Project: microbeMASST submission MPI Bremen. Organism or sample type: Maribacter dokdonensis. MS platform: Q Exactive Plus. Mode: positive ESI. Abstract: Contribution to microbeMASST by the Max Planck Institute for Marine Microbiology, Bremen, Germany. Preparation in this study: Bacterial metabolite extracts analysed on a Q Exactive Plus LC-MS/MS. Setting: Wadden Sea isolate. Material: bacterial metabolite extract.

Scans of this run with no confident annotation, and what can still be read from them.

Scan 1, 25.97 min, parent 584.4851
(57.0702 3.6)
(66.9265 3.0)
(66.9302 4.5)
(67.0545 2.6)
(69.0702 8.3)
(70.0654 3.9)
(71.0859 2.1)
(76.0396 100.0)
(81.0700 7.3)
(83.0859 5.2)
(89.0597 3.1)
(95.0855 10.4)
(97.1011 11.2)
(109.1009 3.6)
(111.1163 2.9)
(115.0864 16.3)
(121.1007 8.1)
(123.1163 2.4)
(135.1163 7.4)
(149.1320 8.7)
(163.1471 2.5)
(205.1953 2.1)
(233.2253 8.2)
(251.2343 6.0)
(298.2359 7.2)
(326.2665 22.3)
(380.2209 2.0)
Main product ions: 149.1320 C11H17+, 97.1011 C7H13+, 95.0855 C7H11+, 76.0396 C2H6NO2+. Likely formula C34H65NO6 ([M+H]+, ion C34H66NO6+). Likely class: Carboxylic acids and derivatives.
Candidates for C34H65NO6 [M+H]+, with the chance of each: 0.12 CC(C)CCCCCCCCCCCC(CC(=O)NCC(=O)O)OC(=O)CC(O)CCCCCCCCCC(C)C (in silico) | 0.88 not listed

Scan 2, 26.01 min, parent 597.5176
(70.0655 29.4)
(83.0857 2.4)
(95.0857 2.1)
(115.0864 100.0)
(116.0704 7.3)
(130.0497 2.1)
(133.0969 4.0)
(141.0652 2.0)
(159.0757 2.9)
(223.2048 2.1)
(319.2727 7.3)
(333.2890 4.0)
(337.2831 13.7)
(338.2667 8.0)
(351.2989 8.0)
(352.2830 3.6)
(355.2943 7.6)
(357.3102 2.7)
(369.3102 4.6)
Peaks explained: 355.2943 C20H39N2O3+, 351.2989 C21H39N2O2+, 337.2831 C20H37N2O2+, 116.0704 C5H10NO2+, 115.0864 C5H11N2O+, 70.0655 C4H8N+. Likely formula C35H68N2O5 ([M+H]+, ion C35H69N2O5+). Likely class: Carboxylic acids and derivatives.
Candidates for C35H68N2O5 [M+H]+, with the chance of each: 0.10 CCCCCCCCCCCCC(CC(=O)NC(CCCN)C(=O)O)OC(=O)CCCCCCCCCCCC(C)C (in silico) | 0.05 CC(C)CCCCCCCCCCCC(=O)OC(CCCCCCCCCC(C)C)CC(=O)NC(CCCN)C(=O)O (in silico) | 0.03 CCCCCCCCCCCCCCC(=O)OC(CCCCCCC)CCCCCCC(=O)NC(CCCN)C(=O)O | 0.03 5-amino-2-(9-undecanoyloxynonadecanoylamino)pentanoic acid, CCCCCCCCCCC(=O)OC(CCCCCCCCCC)CCCCCCCC(=O)NC(CCCN)C(=O)O | 0.79 not listed

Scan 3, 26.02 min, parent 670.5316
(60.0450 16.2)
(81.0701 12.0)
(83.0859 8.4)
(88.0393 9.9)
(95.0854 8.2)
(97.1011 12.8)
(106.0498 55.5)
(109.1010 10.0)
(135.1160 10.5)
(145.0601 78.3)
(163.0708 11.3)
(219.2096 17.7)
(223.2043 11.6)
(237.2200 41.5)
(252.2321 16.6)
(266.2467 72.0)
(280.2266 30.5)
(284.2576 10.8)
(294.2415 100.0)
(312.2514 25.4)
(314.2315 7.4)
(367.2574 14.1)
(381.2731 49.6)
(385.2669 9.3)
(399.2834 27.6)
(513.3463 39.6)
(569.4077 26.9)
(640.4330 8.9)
Peaks explained: 294.2415 C18H32NO2+, 266.2467 C17H32NO+, 145.0601 C5H9N2O3+. [M+NH4]+ of C37H68N2O7; a weak lead is CCCCCCCCC=CCCCCCCCCCC(=O)OC(CCCCC)CCCCCC(=O)NCC(=O)NC(CO)C(=O)O or something close to it. Likely class: Carboxylic acids and derivatives.

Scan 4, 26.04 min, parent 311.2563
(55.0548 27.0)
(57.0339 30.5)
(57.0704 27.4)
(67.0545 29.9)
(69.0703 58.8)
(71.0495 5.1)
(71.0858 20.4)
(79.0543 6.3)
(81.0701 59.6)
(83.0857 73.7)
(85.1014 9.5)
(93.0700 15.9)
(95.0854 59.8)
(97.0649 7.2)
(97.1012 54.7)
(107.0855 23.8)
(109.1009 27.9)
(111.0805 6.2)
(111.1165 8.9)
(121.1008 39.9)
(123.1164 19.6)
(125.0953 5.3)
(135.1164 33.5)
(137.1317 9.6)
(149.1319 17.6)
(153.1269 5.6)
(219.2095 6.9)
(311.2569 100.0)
Fragments: 121.1008 C9H13+, 97.1012 C7H13+, 95.0854 C7H11+, 83.0857 C6H11+, 81.0701 C6H9+, 69.0703 C5H9+. Tentatively the lipid MG 16:1 (C19H36O4, [M+H-H2O]+).

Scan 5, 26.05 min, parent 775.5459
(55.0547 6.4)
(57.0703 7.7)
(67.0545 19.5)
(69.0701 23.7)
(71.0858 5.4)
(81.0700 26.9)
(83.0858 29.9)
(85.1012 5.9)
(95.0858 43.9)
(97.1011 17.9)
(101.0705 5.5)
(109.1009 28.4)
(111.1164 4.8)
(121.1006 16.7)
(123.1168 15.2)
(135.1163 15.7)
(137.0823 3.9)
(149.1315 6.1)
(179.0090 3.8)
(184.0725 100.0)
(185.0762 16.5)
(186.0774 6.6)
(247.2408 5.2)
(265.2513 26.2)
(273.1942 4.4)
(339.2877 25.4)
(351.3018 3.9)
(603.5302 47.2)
Fragments with one fitting formula: 109.1009 C8H13+, 95.0858 C7H11+, 83.0858 C6H11+, 81.0700 C6H9+, 69.0701 C5H9+. Formula: undetermined. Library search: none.

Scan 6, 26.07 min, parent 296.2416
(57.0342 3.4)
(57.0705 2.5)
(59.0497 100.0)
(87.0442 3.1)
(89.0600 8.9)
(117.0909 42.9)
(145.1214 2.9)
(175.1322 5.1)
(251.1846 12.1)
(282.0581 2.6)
Neutral losses: C2H7N to 251.1846. Likely formula C14H30O5 ([M+NH4]+, ion C14H34NO5+).
Candidates for C14H30O5 [M+NH4]+, with the chance of each: 0.27 CCOCC(C)OCC(C)OCC(C)OCC(C)O | 0.08 2-[2-[2-(2-ethoxypropoxy)propoxy]propoxy]propan-1-ol, CCOC(C)COC(C)COC(C)COC(C)CO | 0.03 CCOCCCOCCCOCCCOCCCO (in silico) | 0.62 not listed

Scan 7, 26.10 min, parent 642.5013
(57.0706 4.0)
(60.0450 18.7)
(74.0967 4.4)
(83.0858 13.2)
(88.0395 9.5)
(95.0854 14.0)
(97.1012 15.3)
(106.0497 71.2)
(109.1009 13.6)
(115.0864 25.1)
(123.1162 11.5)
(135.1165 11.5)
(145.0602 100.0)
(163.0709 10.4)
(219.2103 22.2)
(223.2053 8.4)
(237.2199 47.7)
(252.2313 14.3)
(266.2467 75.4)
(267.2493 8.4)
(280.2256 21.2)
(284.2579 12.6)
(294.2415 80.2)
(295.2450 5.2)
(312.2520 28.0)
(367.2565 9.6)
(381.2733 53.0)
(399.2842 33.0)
Peaks explained: 294.2415 C18H32NO2+, 266.2467 C17H32NO+, 145.0602 C5H9N2O3+, 106.0497 C3H8NO3+. Likely formula C35H64N2O7 ([M+NH4]+, ion C35H68N3O7+). Likely class: Carboxylic acids and derivatives.
Candidates for C35H64N2O7 [M+NH4]+, with the chance of each: 0.20 CCCCC=CCCCCCCCC(=O)OC(CCCCCCCC)CCCCCCC(=O)NCC(=O)NC(CO)C(=O)O | 0.80 not listed

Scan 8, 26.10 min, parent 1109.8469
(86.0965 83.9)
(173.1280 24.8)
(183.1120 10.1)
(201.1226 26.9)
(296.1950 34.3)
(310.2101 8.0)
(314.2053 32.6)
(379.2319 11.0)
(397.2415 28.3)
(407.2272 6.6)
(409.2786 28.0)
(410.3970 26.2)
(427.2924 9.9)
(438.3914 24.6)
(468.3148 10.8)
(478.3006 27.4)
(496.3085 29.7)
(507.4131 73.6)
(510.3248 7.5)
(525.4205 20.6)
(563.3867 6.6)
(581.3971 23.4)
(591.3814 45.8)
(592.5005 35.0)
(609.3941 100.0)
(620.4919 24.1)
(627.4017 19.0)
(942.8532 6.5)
Fragments with one fitting formula: 173.1280 C8H17N2O2+, 86.0965 C5H12N+. Often a marker: 86.0965 (leucine or isoleucine immonium); isomers are possible. Formula: undetermined. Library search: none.

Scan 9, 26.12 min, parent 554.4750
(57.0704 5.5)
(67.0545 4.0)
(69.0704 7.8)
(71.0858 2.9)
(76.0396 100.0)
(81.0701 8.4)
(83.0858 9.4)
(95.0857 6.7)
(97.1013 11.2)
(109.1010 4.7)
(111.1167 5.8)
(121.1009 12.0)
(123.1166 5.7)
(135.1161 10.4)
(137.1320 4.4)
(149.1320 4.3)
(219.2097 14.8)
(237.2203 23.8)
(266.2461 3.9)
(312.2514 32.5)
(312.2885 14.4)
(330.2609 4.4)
Assigned ions: 237.2203 C16H29O+, 219.2097 C16H27+, 76.0396 C2H6NO2+. [M+H]+ of C33H63NO5; a weak lead is CC(C)CCCCCCCCCCCC(=O)OC(CCCCCCCCCCC(C)C)CC(=O)NCC(=O)O or something close to it. Likely class: Carboxylic acids and derivatives.
Candidates for C33H63NO5 [M+H]+, with the chance of each: 0.15 Topostin B-553, CCCCCCCCCCCCCC(CC(=O)NCC(=O)O)OC(=O)CCCCCCCCCCCC(C)C | 0.12 CC(C)CCCCCCCCCCCC(=O)OC(CCCCCCCCCCC(C)C)CC(=O)NCC(=O)O | 0.73 not listed

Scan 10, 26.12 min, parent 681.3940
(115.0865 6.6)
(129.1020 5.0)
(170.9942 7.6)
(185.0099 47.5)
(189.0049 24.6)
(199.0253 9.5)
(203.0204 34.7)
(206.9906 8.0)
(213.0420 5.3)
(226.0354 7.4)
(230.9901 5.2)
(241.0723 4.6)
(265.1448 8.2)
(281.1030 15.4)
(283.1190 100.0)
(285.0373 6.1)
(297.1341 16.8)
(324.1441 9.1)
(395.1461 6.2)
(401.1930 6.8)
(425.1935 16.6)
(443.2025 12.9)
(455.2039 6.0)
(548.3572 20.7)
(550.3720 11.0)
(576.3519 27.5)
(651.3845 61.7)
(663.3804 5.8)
Neutral losses: CH2O to 651.3845. Fragments with one fitting formula: 129.1020 C6H13N2O+, 115.0865 C5H11N2O+. Formula: undetermined. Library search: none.

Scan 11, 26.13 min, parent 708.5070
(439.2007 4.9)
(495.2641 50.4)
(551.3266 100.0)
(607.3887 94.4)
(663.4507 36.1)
Neutral losses: C2H7N to 663.4507. Tentative formulas, best first: C46H66N3O3+ (97% of fragment height). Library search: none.

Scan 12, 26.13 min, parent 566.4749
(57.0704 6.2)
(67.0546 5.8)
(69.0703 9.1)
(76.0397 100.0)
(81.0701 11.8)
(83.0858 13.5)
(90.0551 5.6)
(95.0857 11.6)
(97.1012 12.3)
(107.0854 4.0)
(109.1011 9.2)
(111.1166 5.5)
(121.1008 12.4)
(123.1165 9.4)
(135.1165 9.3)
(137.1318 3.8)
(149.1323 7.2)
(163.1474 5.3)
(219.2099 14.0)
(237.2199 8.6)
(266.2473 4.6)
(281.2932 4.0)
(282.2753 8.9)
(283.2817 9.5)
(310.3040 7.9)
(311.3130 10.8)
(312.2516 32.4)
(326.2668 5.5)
Assigned ions: 312.2516 C18H34NO3+, 219.2099 C16H27+, 121.1008 C9H13+, 97.1012 C7H13+, 83.0858 C6H11+, 76.0397 C2H6NO2+. [M+H]+ of C34H63NO5; a weak lead is CCCCCC=CCCCCCCCC(=O)OC(CCCCCCCC)CCCCCCCC(=O)NCC(=O)O or something close to it. Likely class: Carboxylic acids and derivatives.
Candidates for C34H63NO5 [M+H]+, with the chance of each: 0.21 CC(C)CCCCCCCC=CCCC(=O)OC(CCCCCCCCCCCC(C)C)CC(=O)NCC(=O)O | 0.07 CCCCCC=CCCCCCCCC(=O)OC(CCCCCCCC)CCCCCCCC(=O)NCC(=O)O | 0.03 2-[8-[(Z)-hexadec-9-enoyl]oxyhexadecanoylamino]acetic acid, CCCCCCC=CCCCCCCCC(=O)OC(CCCCCCCC)CCCCCCC(=O)NCC(=O)O | 0.69 not listed

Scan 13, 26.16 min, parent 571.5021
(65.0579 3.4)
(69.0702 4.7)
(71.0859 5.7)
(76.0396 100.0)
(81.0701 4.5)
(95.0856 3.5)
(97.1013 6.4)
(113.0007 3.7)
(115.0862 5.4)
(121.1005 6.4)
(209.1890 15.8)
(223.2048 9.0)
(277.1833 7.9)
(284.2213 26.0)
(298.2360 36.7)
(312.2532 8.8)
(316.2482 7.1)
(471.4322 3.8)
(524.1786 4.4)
Peaks explained: 298.2360 C17H32NO3+, 284.2213 C16H30NO3+, 76.0396 C2H6NO2+. Likely formula C33H63NO5 ([M+NH4]+, ion C33H67N2O5+). Likely class: Carboxylic acids and derivatives.
Candidates for C33H63NO5 [M+NH4]+, with the chance of each: 0.05 2-(8-heptadecanoyloxytetradecanoylamino)acetic acid, CCCCCCCCCCCCCCCCC(=O)OC(CCCCCC)CCCCCCC(=O)NCC(=O)O | 0.05 Topostin B-553, CCCCCCCCCCCCCC(CC(=O)NCC(=O)O)OC(=O)CCCCCCCCCCCC(C)C | 0.90 not listed

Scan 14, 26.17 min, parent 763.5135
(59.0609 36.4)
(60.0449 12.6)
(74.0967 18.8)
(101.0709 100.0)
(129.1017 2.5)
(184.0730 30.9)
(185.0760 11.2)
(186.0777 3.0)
Fragments with one fitting formula: 101.0709 C4H9N2O+, 74.0967 C4H12N+, 60.0449 C2H6NO+, 59.0609 C2H7N2+. Formula: undetermined. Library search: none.

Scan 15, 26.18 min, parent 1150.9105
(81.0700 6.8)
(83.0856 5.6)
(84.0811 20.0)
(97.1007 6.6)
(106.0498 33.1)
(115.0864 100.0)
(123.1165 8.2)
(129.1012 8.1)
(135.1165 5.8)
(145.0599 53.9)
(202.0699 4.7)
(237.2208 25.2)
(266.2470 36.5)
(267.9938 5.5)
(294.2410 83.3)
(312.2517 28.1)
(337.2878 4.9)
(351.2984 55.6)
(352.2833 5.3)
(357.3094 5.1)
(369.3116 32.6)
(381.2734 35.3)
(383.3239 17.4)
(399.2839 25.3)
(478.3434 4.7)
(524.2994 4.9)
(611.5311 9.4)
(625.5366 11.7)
Fragments with one fitting formula: 145.0599 C5H9N2O3+, 123.1165 C9H15+, 115.0864 C5H11N2O+, 106.0498 C3H8NO3+, 84.0811 C5H10N+. Often a marker: 84.0811 (lysine or pipecolate immonium); isomers are possible. Formula: undetermined. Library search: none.

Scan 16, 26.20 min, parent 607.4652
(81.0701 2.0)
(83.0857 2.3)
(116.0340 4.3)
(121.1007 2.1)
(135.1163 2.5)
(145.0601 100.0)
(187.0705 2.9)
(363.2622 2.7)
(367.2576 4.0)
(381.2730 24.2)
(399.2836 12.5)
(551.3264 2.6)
Best ion formula, uncertain: C35H63N2O6+. This ion alone may not settle the call.

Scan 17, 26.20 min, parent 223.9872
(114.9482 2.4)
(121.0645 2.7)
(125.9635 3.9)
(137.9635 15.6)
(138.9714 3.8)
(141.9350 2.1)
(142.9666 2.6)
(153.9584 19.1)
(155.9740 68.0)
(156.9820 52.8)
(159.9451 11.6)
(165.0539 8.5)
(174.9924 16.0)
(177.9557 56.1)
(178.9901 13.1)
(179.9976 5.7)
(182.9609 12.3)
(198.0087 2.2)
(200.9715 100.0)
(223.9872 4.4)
Likely inorganic or metal-containing ion.

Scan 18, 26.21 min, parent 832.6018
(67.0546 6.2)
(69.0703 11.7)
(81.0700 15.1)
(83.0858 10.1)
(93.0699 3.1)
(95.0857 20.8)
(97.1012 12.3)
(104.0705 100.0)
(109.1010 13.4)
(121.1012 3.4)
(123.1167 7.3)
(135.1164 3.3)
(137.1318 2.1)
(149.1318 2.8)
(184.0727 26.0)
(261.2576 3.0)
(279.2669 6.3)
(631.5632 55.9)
Fragments with one fitting formula: 109.1010 C8H13+, 104.0705 C4H10NO2+, 97.1012 C7H13+, 95.0857 C7H11+, 81.0700 C6H9+. Formula: undetermined. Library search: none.

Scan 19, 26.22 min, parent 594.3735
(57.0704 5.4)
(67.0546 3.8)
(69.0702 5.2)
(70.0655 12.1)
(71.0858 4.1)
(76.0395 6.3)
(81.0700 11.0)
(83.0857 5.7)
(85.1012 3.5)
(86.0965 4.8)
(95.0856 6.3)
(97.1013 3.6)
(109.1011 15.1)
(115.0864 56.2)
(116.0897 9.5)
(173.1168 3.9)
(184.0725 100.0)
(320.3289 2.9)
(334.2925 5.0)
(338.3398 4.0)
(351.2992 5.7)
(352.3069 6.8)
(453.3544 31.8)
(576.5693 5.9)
Main product ions: 184.0725 C5H15NO4P+, 109.1011 C8H13+, 95.0856 C7H11+, 81.0700 C6H9+, 76.0395 C2H6NO2+, 70.0655 C4H8N+. Best ion formula, uncertain: C29H57NO9P+.
